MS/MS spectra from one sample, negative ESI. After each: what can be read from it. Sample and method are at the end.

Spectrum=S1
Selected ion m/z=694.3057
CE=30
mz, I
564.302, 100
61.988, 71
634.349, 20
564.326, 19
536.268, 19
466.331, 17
Ranked ion formulas (unconfirmed): C27H53NO17P- 0.62. Under C27H53NO17P-: main product ions: 564.326 C23H50NO14-, 564.302 C26H46NO12-, 466.331 C23H49NO6P-. tR 3.2 min.

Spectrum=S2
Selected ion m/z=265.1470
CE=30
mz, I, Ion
96.959, 100, HO4S-
265.145, 42, C12H25O4S- (precursor)
79.958, 3, 
59.014, 2, 
Likely Dodecyl sulfate, CCCCCCCCCCCCOS(=O)(=O)O or a close isomer (C12H26O4S, [M-H]-). Likely class: Organic sulfuric acids and derivatives. Estimated probability 0.72. tR 3.2 min.
Possible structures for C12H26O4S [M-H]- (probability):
Dodecyl sulfate, CCCCCCCCCCCCOS(=O)(=O)O 0.40
not listed 0.60

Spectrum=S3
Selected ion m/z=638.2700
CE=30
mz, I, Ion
536.288, 100, 
218.103, 9, C9H16NO5-
A weak lead: LPE 22:6, C27H44NO7P, [M+CF3COO]-. Another ion of the same compound would help confirm this. Estimated probability 0.53. tR 3.3 min.

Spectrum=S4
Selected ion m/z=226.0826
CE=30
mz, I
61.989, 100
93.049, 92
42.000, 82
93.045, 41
Ion formula C9H12N3O4-; adduct and structure open. This scan alone may not settle the call. Much of the strong signal is not assigned to this ion. tR 3.3 min.

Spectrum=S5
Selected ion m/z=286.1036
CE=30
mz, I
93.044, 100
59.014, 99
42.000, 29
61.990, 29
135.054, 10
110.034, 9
Best ion formula, uncertain: C11H16N3O6-. Another ion of the same compound would help confirm this. tR 3.3 min.

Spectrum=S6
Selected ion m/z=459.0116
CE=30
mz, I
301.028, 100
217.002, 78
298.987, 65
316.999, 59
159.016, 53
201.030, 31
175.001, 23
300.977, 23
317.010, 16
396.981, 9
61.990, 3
No annotation. tR 3.3 min.

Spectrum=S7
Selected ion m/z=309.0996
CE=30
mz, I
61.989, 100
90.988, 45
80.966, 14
Ion formula C12H21O7S-; adduct and structure open. This scan alone may not settle the call. Much of the strong signal is not assigned to this ion. tR 3.3 min.

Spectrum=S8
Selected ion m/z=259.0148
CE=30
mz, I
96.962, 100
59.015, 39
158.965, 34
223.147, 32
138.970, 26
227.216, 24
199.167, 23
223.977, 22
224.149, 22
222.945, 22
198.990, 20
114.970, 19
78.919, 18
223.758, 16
Likely inorganic or metal-containing ion. This scan alone may not settle the call. Estimated probability 0.78. tR 3.3 min.

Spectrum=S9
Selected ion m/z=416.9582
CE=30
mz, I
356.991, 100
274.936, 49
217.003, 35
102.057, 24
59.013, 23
By mass alone: 59.013 C2H3O2-. Ranked ion formulas (unconfirmed): C8H10N4O10PS2- 0.10. The spectrum may be mixed. tR 3.3 min.

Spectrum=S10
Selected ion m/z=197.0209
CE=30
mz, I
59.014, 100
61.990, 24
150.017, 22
Best ion formula, uncertain: C7H5N2O5-. tR 3.3 min.

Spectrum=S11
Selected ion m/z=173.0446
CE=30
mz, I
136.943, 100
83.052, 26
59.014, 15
Best ion formula, uncertain: C7H9O5-. This scan alone may not settle the call. Much of the strong signal is not assigned to this ion. The spectrum may be mixed. tR 3.4 min.

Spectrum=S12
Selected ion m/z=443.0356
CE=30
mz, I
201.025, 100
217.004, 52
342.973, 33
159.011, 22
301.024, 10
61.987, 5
No confident match or formula. tR 3.4 min.

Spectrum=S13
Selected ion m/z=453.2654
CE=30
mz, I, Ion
421.240, 100, C27H33O4- (CH4O lost)
196.033, 30, 
374.898, 21, 
Best ion formula, uncertain: C28H37O5-. Estimated probability 0.52. tR 3.4 min.

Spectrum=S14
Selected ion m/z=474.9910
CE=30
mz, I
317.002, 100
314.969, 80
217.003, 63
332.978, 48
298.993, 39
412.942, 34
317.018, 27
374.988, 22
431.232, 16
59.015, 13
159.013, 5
Ranked ion formulas (unconfirmed): C10H13N4O14P2- 0.88. Top candidate: [M-H]- of C10H14N4O14P2. tR 3.4 min.

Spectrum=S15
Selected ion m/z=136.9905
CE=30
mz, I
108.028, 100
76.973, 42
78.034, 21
Best ion formula, uncertain: C3H5O4S-. Another ion of the same compound would help confirm this. Much of the strong signal is not assigned to this ion. The spectrum may be mixed. tR 3.4 min.

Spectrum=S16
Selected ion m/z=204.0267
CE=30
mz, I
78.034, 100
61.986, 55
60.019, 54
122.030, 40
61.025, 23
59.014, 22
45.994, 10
By mass alone: 78.034 C5H4N-, 59.014 C2H3O2-. tR 3.4 min.

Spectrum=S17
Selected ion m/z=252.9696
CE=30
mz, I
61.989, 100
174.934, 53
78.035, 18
Likely inorganic or metal-containing ion. This scan alone may not settle the call. Estimated probability 0.78. tR 3.4 min.

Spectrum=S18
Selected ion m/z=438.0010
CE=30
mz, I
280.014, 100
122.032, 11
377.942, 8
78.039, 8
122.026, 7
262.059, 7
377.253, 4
Ranked ion formulas (unconfirmed): C12H13N3O11PS- 0.14. The spectrum may be mixed. tR 3.4 min.

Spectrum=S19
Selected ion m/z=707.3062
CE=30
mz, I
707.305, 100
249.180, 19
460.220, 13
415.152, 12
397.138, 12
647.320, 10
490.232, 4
Unassigned. tR 3.4 min.

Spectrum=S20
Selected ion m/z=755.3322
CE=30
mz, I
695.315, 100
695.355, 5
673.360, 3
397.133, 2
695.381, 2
Ranked ion formulas (unconfirmed): C37H57O12P2- 0.24. tR 3.4 min.

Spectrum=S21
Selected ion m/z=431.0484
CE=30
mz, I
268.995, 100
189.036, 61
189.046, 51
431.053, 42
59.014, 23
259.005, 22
Precursor loses C6H10O5 to 268.995. By mass alone: 59.014 C2H3O2-. Ranked ion formulas (unconfirmed): C18H15N4O5S2- 0.11. The spectrum may be mixed. tR 3.4 min.

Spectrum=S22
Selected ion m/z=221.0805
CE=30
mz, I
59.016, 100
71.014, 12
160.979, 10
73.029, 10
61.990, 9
By mass alone: 73.029 C3H5O2-, 71.014 C3H3O2-. tR 3.5 min.

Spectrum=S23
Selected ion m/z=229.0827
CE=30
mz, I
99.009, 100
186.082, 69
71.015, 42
Best ion formula, uncertain: C9H13N2O5-. This scan alone may not settle the call. The spectrum may be mixed. tR 3.5 min.

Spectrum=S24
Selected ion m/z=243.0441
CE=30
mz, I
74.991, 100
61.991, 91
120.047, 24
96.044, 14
Ion formula C9H11N2O4S-; adduct and structure open. This scan alone may not settle the call. tR 3.5 min.

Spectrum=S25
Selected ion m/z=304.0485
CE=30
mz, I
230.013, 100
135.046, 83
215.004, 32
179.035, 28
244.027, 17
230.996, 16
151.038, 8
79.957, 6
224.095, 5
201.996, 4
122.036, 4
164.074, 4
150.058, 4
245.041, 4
Precursor loses C2H4O2 to 244.027. Ranked ion formulas (unconfirmed): C11H14NO7S- 0.39. tR 3.5 min.

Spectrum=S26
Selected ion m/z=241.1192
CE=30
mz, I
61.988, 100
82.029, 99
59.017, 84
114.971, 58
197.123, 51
Best ion formula, uncertain: C11H17N2O4-. tR 3.5 min.

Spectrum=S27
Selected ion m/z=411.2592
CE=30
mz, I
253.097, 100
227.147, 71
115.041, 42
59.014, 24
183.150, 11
By mass alone: 115.041 C5H7O3-, 59.014 C2H3O2-. tR 3.5 min.

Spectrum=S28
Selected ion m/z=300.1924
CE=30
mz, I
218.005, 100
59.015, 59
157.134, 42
Best ion formula, uncertain: C14H26N3O4-. This scan alone may not settle the call. tR 3.5 min.

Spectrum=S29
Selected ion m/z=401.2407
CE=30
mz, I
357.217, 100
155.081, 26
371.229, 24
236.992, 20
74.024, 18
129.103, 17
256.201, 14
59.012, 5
Precursor loses CH2O to 371.229. Ranked ion formulas (unconfirmed): C18H33N4O6- 0.23. tR 3.6 min.

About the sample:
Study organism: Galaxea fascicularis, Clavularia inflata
MS platform: ABI Sciex 6600 TripleTOF
Material: whole coral holobiont
Treatment: control (27 °C)
Time: 72 h
Method: HILIC, negative mode
Sample: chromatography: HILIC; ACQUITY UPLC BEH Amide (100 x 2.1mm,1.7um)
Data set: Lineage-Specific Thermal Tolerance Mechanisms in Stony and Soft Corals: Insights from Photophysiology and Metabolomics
